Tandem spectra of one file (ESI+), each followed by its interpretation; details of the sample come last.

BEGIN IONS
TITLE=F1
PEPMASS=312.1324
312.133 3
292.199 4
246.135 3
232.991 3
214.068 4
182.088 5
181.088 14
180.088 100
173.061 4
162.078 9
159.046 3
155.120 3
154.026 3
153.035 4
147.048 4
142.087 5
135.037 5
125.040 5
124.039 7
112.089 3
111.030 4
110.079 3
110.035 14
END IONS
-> [M+H]+ of C12H17N5O5, probably N2,N2-Dimethylguanosine, CN(C)c1nc2c(ncn2C2OC(CO)C(O)C2O)c(=O)[nH]1. Likely class: Purine nucleosides. It comes off at 134 s.
Chance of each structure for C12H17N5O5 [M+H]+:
N2,N2-Dimethylguanosine, CN(C)c1nc2c(ncn2C2OC(CO)C(O)C2O)c(=O)[nH]1: 0.83
not listed: 0.17
Peak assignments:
312.133 = C12H18N5O5+ precursor
180.088 = C7H10N5O+ (piece *n1cnc2c(=O)[nH]c(N(C)C)nc21)
162.078 = C7H8N5+
142.087 = C7H12NO2+
124.039 = C6H6NO2+
110.035 = C4H4N3O+

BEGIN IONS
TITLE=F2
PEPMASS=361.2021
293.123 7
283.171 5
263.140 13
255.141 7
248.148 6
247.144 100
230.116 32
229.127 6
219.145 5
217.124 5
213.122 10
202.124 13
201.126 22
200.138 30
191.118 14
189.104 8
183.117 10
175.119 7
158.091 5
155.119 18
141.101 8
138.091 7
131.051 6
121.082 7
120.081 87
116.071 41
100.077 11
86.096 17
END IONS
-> Small ions: 138.091 C8H12NO+, 120.081 C8H10N+, 116.071 C5H10NO2+, 100.077 C5H10NO+, 86.096 C5H12N+. It comes off at 203 s.

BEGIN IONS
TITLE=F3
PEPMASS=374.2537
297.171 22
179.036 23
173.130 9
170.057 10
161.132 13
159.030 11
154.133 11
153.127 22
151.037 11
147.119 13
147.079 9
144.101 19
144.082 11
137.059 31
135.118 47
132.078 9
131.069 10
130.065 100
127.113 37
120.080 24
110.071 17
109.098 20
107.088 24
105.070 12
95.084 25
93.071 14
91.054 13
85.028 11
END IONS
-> Small ions: 161.132 C12H17+, 130.065 C9H8N+, 105.070 C8H9+, 91.054 C7H7+, 85.028 C4H5O2+. It comes off at 260 s.

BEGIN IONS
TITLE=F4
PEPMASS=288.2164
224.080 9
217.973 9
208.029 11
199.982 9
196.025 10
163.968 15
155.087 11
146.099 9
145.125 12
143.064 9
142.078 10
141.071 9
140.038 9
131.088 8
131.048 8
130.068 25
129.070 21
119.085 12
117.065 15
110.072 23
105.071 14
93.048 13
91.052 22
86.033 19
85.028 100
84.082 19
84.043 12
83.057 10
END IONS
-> Ion formula probably C15H30NO4+. It comes off at 281 s.
Peak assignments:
142.078 = C11H10+•
131.048 = C9H7O+
129.070 = C10H9+
119.085 = C9H11+
105.071 = C8H9+
85.028 = C4H5O2+
84.043 = C4H6NO+

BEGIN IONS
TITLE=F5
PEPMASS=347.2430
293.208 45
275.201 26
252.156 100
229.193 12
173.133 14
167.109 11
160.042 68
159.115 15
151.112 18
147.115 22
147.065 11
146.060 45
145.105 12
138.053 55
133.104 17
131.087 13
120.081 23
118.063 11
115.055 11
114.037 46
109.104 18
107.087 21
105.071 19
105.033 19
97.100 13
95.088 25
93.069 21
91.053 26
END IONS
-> Small ions: 173.133 C13H17+, 120.081 C8H10N+, 93.069 C7H9+, 91.053 C7H7+. It comes off at 290 s.

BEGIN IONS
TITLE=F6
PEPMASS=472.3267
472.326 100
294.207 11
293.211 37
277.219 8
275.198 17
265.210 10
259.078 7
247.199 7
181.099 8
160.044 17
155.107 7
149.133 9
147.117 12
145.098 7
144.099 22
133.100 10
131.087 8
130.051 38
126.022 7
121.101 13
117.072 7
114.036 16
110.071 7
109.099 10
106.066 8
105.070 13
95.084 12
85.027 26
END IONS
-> Ion formula probably C25H46NO7+. It comes off at 309 s.

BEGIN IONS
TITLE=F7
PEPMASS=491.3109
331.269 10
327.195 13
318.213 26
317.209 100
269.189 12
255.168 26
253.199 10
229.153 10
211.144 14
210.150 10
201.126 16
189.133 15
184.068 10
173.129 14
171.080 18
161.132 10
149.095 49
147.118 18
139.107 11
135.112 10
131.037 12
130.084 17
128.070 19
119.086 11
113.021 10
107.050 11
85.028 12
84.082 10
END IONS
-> Ion formula probably C27H43N2O6+. This scan alone may not settle the call. It comes off at 315 s.
Chance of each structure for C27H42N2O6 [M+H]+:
CC12CCC(=O)C=C1CCC1C2C(O)CC2(C)C1CCC2(O)C(=O)COC(=O)C(N)CCCCN: 0.15
not listed: 0.85
Peak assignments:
327.195 = C21H27O3+
269.189 = C19H25O+
229.153 = C11H21N2O3+
211.144 = C11H19N2O2+
173.129 = C8H17N2O2+
171.080 = C12H11O+
161.132 = C12H17+
149.095 = C10H13O+
135.112 = C5H15N2O2+
131.037 = C8H5NO+•
128.070 = C6H10NO2+
119.086 = C9H11+
107.050 = C7H7O+
85.028 = C4H5O2+

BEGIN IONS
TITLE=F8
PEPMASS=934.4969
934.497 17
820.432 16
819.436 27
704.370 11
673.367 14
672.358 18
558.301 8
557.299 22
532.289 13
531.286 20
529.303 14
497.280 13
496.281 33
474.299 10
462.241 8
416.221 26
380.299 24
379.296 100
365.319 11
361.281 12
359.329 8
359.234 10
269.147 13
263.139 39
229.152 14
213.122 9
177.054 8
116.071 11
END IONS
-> Small ions: 116.071 C5H10NO2+. It comes off at 320 s.

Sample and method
Sample origin: Mus musculus
Instrument: maXis
Preparation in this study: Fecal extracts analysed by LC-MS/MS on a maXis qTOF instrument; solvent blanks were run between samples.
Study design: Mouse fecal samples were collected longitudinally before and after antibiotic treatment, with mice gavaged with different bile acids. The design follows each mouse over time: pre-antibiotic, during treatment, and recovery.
Sample metadata: time: week 1; method: maXis qTOF, LC-MS/MS; treatment: antibiotics (ampicillin, vancomycin, neomycin, metronidazole) and bile acid gavage; material: feces
Project: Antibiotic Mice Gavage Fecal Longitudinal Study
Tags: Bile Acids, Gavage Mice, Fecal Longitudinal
